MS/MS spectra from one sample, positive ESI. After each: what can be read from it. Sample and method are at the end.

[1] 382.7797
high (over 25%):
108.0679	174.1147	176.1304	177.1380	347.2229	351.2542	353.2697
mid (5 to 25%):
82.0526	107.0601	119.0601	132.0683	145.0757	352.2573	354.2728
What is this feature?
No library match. Formula: undetermined. Elutes at 527 s.

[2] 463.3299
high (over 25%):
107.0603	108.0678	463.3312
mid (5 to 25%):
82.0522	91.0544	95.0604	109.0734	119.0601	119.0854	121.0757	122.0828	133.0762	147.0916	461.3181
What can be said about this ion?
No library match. Candidate ion formulas, none certain: C30H43N2O2+ 0.12. Low-mass fragments fit 119.0854 C9H11+, 95.0604 C5H7N2+, 91.0544 C7H7+. Elutes at 528 s.

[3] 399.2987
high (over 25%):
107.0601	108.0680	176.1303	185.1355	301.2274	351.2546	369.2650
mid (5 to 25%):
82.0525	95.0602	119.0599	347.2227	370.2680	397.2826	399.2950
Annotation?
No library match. Formula: undetermined. Low-mass fragments fit 119.0599 C7H7N2+, 95.0602 C5H7N2+. Elutes at 529 s.

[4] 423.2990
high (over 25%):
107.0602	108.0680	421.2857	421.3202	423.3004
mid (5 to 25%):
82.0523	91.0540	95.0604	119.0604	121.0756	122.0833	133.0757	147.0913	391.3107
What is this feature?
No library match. Formula: undetermined. Low-mass fragments fit 95.0604 C5H7N2+, 91.0540 C7H7+. Elutes at 530 s.

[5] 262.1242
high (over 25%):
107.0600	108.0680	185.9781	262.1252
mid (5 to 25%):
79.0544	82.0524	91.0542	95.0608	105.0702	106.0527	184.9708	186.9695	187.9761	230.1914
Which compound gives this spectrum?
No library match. Formula: undetermined. Low-mass fragments fit 105.0702 C8H9+, 95.0608 C5H7N2+, 91.0542 C7H7+, 79.0544 C6H7+. Possible markers: 91.0542 (benzyl or tropylium). Elutes at 530 s.

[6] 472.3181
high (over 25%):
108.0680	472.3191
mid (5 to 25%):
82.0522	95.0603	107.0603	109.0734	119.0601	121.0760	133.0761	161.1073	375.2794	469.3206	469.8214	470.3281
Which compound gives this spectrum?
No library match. Formula: undetermined. Low-mass fragments fit 95.0603 C5H7N2+. Elutes at 530 s.

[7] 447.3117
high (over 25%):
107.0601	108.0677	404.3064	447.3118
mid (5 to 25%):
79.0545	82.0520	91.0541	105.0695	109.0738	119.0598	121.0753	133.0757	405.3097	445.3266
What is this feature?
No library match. Candidate ion formulas, none certain: C28H39N4O+ 0.49. Neutral losses: HNCO to 404.3064. Low-mass fragments fit 105.0695 C8H9+, 91.0541 C7H7+, 79.0545 C6H7+. Elutes at 535 s.

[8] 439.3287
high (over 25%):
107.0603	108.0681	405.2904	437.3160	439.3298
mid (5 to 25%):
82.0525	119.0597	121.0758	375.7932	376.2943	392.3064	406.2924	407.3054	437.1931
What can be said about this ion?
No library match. Candidate ion formulas, none certain: C28H43N2O2+ 0.22. Elutes at 535 s.

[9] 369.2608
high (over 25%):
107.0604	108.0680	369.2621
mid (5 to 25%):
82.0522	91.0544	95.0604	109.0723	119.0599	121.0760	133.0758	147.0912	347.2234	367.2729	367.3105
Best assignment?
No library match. Formula: undetermined. Low-mass fragments fit 119.0599 C7H7N2+, 95.0604 C5H7N2+, 91.0544 C7H7+. Elutes at 537 s.

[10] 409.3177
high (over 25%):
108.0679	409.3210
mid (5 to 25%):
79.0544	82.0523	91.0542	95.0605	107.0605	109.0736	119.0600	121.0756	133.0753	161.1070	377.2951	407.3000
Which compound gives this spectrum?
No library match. Formula: undetermined. Low-mass fragments fit 119.0600 C7H7N2+, 95.0605 C5H7N2+, 91.0542 C7H7+, 79.0544 C6H7+. Elutes at 537 s.

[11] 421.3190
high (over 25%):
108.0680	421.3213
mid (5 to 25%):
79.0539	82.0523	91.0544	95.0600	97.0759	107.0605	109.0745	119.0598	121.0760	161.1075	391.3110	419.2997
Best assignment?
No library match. Candidate ion formulas, none certain: C28H41N2O+ 0.10. Low-mass fragments fit 97.0759 C5H9N2+, 95.0600 C5H7N2+, 91.0544 C7H7+, 79.0539 C6H7+. Possible markers: 91.0544 (benzyl or tropylium). Elutes at 538 s.

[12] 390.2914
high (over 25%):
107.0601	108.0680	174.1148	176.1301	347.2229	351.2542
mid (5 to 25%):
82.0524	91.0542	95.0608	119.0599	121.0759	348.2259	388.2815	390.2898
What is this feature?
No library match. Formula: undetermined. Low-mass fragments fit 119.0599 C7H7N2+, 95.0608 C5H7N2+, 91.0542 C7H7+. Elutes at 538 s.

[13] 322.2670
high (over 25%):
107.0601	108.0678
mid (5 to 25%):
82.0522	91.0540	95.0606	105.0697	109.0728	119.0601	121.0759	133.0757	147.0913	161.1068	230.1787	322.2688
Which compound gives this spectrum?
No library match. Formula: undetermined. Low-mass fragments fit 119.0601 C7H7N2+, 107.0601 C6H7N2+, 105.0697 C8H9+, 95.0606 C5H7N2+, 91.0540 C7H7+. Elutes at 540 s.

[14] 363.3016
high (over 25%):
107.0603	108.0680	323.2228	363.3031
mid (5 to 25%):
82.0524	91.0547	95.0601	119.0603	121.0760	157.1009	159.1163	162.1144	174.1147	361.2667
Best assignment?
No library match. Formula: undetermined. Low-mass fragments fit 159.1163 C12H15+, 157.1009 C12H13+, 95.0601 C5H7N2+, 91.0547 C7H7+. Possible markers: 91.0547 (benzyl or tropylium). Elutes at 542 s.

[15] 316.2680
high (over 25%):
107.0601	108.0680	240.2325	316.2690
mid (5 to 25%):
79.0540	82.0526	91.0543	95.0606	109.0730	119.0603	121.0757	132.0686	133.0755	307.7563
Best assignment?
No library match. Formula: undetermined. Low-mass fragments fit 107.0601 C6H7N2+, 95.0606 C5H7N2+, 91.0543 C7H7+, 79.0540 C6H7+. Elutes at 542 s.

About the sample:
Organism: Spongionella (sponge)
Study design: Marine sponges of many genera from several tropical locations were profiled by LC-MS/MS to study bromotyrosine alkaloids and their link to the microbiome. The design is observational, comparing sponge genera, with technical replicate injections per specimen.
Extract: dichloromethane-methanol (1:1)
Method: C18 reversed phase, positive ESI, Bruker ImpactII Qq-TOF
Setting: Solomon Islands
Material: frozen sponge tissue
Data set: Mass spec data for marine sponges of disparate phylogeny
Keywords: Marine sponge, Natural products
